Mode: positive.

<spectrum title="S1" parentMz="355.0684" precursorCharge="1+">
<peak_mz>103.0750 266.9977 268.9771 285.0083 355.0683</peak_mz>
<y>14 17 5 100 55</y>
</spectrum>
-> Reads as siloxane background ion. Elutes at 18.2 min.

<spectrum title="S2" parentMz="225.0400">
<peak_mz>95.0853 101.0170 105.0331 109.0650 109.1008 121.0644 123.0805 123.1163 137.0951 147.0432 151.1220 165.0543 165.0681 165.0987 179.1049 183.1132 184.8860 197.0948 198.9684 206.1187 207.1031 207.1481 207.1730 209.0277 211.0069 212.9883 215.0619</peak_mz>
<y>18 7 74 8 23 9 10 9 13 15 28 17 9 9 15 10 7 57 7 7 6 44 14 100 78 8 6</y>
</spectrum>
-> Small ions: 121.0644 C8H9O+. Elutes at 18.2 min.

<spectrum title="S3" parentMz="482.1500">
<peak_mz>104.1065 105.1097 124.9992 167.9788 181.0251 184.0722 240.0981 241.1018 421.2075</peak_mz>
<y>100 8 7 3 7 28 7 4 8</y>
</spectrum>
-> Small ions: 104.1065 C5H14NO+. Possible markers: 104.1065 (choline). Ranked ion formulas (unconfirmed): C22H25N3NaO8+ 0.16. Elutes at 18.4 min.

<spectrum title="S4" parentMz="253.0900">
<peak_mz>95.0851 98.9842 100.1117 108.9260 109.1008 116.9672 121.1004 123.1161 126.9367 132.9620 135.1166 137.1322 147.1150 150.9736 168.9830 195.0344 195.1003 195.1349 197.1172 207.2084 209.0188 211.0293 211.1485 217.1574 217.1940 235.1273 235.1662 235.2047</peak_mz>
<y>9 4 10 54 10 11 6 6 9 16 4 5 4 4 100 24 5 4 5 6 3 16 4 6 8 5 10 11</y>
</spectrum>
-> Small ions: 123.1161 C9H15+, 121.1004 C9H13+, 109.1008 C8H13+, 95.0851 C7H11+. Elutes at 18.5 min.

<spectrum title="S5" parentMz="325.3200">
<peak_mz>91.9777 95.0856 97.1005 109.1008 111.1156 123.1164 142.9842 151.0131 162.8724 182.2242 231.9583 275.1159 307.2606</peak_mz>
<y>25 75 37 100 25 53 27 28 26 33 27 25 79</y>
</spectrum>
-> Small ions: 123.1164 C9H15+, 111.1156 C8H15+, 109.1008 C8H13+, 97.1005 C7H13+, 95.0856 C7H11+. Elutes at 18.5 min.

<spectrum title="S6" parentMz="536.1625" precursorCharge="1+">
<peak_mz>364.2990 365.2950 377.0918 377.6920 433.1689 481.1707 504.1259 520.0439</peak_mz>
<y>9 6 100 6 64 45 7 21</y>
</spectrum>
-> Reads as siloxane background ion. This scan alone may not settle the call. Elutes at 18.7 min.

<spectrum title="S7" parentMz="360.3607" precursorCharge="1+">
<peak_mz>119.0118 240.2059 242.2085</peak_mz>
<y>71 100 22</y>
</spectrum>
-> The ion is C25H46N+. This scan alone may not settle the call. Some main peaks are unassigned, so the spectrum may be mixed. Elutes at 19.1 min.

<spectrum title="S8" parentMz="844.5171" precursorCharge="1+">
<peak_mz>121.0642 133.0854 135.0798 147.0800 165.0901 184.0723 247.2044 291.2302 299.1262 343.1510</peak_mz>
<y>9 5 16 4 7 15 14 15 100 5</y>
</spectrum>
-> Small ions: 135.0798 C9H11O+, 133.0854 C6H13O3+, 121.0642 C8H9O+. Elutes at 19.5 min.

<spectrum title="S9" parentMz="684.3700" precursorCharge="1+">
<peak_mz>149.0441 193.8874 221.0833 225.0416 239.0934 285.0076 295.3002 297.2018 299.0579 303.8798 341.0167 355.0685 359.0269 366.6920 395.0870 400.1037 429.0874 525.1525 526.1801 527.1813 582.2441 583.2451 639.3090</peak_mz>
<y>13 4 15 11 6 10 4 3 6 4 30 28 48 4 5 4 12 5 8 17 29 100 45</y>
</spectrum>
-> Reads as siloxane background ion. Elutes at 19.6 min.

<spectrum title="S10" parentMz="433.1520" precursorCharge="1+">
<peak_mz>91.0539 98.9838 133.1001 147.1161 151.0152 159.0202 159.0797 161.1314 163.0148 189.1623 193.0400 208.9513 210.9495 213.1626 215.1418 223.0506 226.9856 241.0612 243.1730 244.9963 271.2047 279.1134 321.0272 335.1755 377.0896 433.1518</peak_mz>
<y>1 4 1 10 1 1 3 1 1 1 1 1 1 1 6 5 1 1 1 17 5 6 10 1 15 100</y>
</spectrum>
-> Neutral losses: C4H8 to 377.0896. Small ions: 161.1314 C12H17+, 147.1161 C11H15+. Elutes at 19.8 min.

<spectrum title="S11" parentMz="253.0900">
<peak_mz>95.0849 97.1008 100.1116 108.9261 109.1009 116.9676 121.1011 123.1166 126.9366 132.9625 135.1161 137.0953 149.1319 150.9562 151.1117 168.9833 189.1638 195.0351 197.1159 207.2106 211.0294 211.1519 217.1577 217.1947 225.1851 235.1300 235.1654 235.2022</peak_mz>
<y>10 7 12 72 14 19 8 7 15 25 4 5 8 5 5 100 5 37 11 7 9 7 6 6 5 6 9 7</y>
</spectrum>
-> Small ions: 151.1117 C10H15O+, 149.1319 C11H17+, 123.1166 C9H15+, 121.1011 C9H13+, 109.1009 C8H13+, 97.1008 C7H13+, 95.0849 C7H11+. Elutes at 20.4 min.

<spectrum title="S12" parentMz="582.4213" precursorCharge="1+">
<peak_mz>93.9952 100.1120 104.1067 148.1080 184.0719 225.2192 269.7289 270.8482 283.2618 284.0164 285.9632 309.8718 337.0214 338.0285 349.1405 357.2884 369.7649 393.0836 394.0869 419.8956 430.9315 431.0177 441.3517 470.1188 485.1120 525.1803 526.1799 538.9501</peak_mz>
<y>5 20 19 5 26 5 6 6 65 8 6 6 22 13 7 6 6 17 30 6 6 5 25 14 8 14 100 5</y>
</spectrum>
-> Small ions: 104.1067 C5H14NO+, 100.1120 C6H14N+. Possible markers: 104.1067 (choline). Elutes at 21.1 min.

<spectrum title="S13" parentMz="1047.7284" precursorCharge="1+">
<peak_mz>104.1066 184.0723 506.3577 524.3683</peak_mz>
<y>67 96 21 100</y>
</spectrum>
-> The ion is C52H109N2O14P2+. Class: Glycerophospholipids. Elutes at 21.3 min.
Annotated peaks: 104.1066: C5H14NO+ | 184.0723: C5H15NO4P+ | 506.3577: C26H53NO6P+

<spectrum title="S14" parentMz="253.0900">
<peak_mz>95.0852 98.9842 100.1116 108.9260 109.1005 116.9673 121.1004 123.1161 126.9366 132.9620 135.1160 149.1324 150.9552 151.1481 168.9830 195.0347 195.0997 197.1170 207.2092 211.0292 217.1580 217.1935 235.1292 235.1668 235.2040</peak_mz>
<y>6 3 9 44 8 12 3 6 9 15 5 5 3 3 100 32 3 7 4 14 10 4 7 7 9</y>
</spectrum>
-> Small ions: 123.1161 C9H15+, 109.1005 C8H13+, 95.0852 C7H11+. Elutes at 21.4 min.

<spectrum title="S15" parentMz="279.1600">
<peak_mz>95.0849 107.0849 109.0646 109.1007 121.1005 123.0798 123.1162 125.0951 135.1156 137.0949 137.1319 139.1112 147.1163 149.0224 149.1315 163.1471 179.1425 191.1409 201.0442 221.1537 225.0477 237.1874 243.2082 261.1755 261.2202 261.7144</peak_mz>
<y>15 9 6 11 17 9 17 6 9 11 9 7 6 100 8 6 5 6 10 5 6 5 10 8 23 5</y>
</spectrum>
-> Small ions: 163.1471 C12H19+, 149.1315 C11H17+, 147.1163 C11H15+, 139.1112 C9H15O+, 137.1319 C10H17+, 135.1156 C10H15+, 123.1162 C9H15+, 121.1005 C9H13+, 109.1007 C8H13+, 109.0646 C7H9O+, 107.0849 C8H11+, 95.0849 C7H11+. Ranked ion formulas (unconfirmed): C13H27O4S+ 0.33. Elutes at 21.4 min.

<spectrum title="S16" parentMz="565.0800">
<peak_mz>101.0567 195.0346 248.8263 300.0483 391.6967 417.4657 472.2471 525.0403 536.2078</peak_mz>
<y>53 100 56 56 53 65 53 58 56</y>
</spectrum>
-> Tentative composition C16H27N2O16P2+. This scan alone may not settle the call. Elutes at 21.5 min.

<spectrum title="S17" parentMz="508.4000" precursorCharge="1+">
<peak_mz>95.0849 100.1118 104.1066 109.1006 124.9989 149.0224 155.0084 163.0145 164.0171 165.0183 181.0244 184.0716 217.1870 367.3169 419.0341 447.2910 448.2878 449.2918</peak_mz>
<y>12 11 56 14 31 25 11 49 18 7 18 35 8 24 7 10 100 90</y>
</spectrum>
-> Small ions: 109.1006 C8H13+, 104.1066 C5H14NO+, 100.1118 C6H14N+, 95.0849 C7H11+. Possible markers: 104.1066 (choline). Elutes at 21.6 min.

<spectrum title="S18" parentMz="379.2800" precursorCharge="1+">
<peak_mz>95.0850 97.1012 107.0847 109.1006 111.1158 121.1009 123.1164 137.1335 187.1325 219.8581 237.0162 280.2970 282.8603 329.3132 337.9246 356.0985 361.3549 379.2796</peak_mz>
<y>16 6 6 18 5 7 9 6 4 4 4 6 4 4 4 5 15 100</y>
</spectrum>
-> Probably MG 18:1, C21H40O4, as [M+Na]+. This ion alone may not settle the call. Elutes at 22.0 min.
Annotated peaks: 95.0850: C7H11+ | 97.1012: C7H13+ | 107.0847: C8H11+ | 109.1006: C8H13+ | 111.1158: C8H15+ | 121.1009: C9H13+ | 123.1164: C9H15+ | 187.1325: C10H19O3+ | 379.2796: C21H40NaO4+ precursor

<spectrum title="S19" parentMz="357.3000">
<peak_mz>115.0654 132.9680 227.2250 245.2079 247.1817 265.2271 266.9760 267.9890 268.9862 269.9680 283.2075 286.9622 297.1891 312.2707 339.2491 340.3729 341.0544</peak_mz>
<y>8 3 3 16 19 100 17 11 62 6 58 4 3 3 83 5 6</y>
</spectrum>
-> Tentative composition C21H41O4+. This scan alone may not settle the call. Some main peaks are unassigned, so the spectrum may be mixed. Elutes at 22.2 min.

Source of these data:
Organism or sample type: Mus musculus
Mass spectrometer: LTQ Orbitrap Velos
Study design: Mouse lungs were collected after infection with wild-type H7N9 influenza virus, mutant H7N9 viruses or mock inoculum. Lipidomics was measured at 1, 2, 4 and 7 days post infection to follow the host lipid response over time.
Run details: treatment: mock infection (PBS); material: lung; time: 4 days; method: lipidomics LC-MS/MS positive mode, LTQ Orbitrap Velos
Data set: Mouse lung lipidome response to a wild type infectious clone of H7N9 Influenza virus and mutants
Tags: omics, lipidomics, H7N9
Accession: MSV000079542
